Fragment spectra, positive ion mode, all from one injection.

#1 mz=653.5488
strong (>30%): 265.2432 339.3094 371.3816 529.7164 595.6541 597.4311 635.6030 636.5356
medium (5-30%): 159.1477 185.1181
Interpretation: Composition C43H73O4+; not identified further. A better scan would help confirm this. Much of the strong signal is not assigned to this ion. RT = 48.6 min

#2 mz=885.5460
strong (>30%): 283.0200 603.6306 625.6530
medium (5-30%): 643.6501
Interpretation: C45H83NaO13P+; most likely C45H83O13P as [M+Na]+. No structure assigned. Much of the strong signal is not assigned to this ion. RT = 48.5 min

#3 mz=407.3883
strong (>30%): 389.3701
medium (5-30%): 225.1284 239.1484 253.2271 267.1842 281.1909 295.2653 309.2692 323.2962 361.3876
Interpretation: Composition C27H51O2+; not identified further. A better scan would help confirm this. Much of the strong signal is not assigned to this ion. RT = 47.6 min

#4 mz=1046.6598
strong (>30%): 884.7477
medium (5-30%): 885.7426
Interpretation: Tentative composition C52H97NNaO18+. Another ion of the same compound would help confirm this. RT = 48.9 min

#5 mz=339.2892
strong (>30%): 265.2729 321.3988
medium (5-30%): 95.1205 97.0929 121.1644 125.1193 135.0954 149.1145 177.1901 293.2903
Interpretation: Composition C21H39O3+; not identified further. A better scan would help confirm this. Much of the strong signal is not assigned to this ion. RT = 47.0 min

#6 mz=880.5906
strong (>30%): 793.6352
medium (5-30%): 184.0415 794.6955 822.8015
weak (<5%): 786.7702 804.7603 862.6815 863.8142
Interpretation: Tentative composition C45H87NO13P+. RT = 49.5 min

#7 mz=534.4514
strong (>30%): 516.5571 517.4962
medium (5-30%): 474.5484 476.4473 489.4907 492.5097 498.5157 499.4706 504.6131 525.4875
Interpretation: Tentative composition C33H60NO4+. Much of the strong signal is not assigned to this ion. RT = 47.2 min

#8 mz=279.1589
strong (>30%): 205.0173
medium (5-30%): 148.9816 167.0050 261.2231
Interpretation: Composition C16H23O4+; not identified further. A better scan would help confirm this. Much of the strong signal is not assigned to this ion. RT = 47.8 min

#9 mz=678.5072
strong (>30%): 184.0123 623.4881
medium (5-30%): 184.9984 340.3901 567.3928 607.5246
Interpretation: Composition C36H73NO8P+; not identified further. A better scan would help confirm this. RT = 48.3 min

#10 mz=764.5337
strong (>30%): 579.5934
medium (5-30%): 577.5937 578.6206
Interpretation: Tentative composition C40H77NO10P+. The selected precursor is its M+2 isotope peak. RT = 49.7 min

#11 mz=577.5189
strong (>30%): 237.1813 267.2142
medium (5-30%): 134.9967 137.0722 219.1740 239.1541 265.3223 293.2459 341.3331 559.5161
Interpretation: Composition C37H69O4+; not identified further. A better scan would help confirm this. RT = 48.2 min

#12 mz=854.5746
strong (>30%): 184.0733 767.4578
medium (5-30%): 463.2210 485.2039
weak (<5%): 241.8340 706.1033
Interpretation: Tentative composition C43H85NO13P+. Another ion of the same compound would help confirm this. RT = 47.4 min

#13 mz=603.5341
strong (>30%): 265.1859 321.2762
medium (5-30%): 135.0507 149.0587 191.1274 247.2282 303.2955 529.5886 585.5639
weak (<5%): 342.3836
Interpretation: Tentative composition C39H71O4+. RT = 48.0 min

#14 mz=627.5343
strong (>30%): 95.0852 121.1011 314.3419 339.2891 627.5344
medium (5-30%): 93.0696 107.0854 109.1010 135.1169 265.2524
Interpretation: Tentative composition C41H71O4+. RT = 48.2 min

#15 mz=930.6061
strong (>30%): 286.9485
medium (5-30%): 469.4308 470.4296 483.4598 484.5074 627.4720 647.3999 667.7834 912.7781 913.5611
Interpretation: Tentative composition C49H89NO13P+. A better scan would help confirm this. RT = 49.5 min

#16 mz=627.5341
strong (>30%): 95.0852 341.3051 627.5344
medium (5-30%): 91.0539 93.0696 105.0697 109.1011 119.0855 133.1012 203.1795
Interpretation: Fragment formulas: 341.3051 C21H41O3+, 203.1795 C15H23+, 133.1012 C10H13+, 119.0855 C9H11+, 109.1011 C8H13+, 95.0852 C7H11+. Tentative composition C41H71O4+. RT = 49.3 min

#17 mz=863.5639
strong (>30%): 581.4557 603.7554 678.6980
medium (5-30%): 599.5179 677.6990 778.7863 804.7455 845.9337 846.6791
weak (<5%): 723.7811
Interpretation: Tentative composition C45H84O13P+. Another ion of the same compound would help confirm this. Much of the strong signal is not assigned to this ion. RT = 48.5 min

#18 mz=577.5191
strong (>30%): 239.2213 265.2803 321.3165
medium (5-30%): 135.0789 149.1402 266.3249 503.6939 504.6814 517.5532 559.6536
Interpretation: Composition C37H69O4+; not identified further. A better scan would help confirm this. Much of the strong signal is not assigned to this ion. RT = 47.2 min

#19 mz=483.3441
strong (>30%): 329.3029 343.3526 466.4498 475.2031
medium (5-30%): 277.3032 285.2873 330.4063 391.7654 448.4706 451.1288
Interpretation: Composition C29H48NaO4+; not identified further. A better scan would help confirm this. RT = 47.3 min

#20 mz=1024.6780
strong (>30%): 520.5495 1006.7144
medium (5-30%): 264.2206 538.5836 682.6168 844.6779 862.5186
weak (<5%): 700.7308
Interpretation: Tentative composition C52H98NO18+. A better scan would help confirm this. Much of the strong signal is not assigned to this ion. RT = 48.8 min

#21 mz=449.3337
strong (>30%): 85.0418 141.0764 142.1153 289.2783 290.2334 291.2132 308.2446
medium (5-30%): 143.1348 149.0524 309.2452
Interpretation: Small ions: 141.0764 C5H9N4O+. RT = 48.8 min

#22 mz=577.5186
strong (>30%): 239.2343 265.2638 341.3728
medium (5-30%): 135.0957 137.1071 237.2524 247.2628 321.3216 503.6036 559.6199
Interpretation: Composition C37H69O4+; not identified further. A better scan would help confirm this. Much of the strong signal is not assigned to this ion. RT = 49.3 min

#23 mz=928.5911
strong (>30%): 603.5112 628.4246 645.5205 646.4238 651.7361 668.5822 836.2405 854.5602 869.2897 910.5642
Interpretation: Tentative composition C49H87NO13P+. A better scan would help confirm this. RT = 48.3 min

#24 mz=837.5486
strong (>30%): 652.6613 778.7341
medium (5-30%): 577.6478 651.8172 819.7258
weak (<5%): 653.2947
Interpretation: Tentative composition C43H82O13P+. Another ion of the same compound would help confirm this. Much of the strong signal is not assigned to this ion. RT = 47.6 min

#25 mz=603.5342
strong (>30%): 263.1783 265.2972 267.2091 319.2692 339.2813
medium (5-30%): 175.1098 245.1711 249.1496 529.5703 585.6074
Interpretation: Tentative composition C39H71O4+. RT = 49.3 min

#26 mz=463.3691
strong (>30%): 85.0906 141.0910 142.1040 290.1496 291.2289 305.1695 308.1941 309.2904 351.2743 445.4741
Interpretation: Small ions: 141.0910 C8H13O2+. RT = 47.8 min

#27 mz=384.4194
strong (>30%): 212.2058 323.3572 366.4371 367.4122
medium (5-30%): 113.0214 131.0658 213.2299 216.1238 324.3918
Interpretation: Tentative composition C25H54NO+. A better scan would help confirm this. RT = 47.0 min

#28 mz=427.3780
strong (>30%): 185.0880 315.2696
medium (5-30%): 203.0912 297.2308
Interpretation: Composition C26H51O4+; not identified further. A better scan would help confirm this. Much of the strong signal is not assigned to this ion. RT = 47.3 min

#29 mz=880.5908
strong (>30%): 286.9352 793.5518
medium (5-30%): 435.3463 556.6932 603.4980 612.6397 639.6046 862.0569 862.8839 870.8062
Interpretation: Tentative composition C45H87NO13P+. Much of the strong signal is not assigned to this ion. RT = 48.3 min

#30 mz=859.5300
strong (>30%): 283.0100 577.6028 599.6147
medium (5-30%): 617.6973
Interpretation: Tentative composition C43H81NaO13P+. A better scan would help confirm this. RT = 47.6 min

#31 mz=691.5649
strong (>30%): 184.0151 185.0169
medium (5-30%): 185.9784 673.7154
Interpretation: Tentatively the lipid PE-Cer 36:1;O2 (C38H77N2O6P, [M+H]+). The selected precursor is its M+2 isotope peak. RT = 49.2 min

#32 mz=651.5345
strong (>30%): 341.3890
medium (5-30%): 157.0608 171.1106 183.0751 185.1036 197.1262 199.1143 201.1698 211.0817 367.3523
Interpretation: Composition C43H71O4+; not identified further. A better scan would help confirm this. Much of the strong signal is not assigned to this ion. RT = 48.2 min

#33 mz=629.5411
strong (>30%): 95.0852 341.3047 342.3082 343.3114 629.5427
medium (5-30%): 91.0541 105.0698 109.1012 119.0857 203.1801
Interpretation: Small ions: 119.0857 C9H11+, 109.1012 C8H13+, 105.0698 C8H9+, 95.0852 C7H11+, 91.0541 C7H7+. Possible markers: 91.0541 (benzyl or tropylium). RT = 48.9 min

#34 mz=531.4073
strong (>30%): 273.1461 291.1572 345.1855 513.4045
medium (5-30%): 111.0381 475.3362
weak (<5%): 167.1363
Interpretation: Tentative composition C30H59O5S+. A better scan would help confirm this. RT = 48.6 min

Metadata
Sample origin: Homo sapiens
Instrument: LTQ Orbitrap Velos
Study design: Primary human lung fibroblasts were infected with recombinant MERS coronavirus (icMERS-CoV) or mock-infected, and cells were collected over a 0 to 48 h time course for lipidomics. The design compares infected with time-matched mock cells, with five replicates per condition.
Time: 24 h
Material: primary lung fibroblasts
Method: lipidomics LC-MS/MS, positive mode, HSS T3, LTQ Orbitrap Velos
Treatment: icMERS-CoV infection
Title: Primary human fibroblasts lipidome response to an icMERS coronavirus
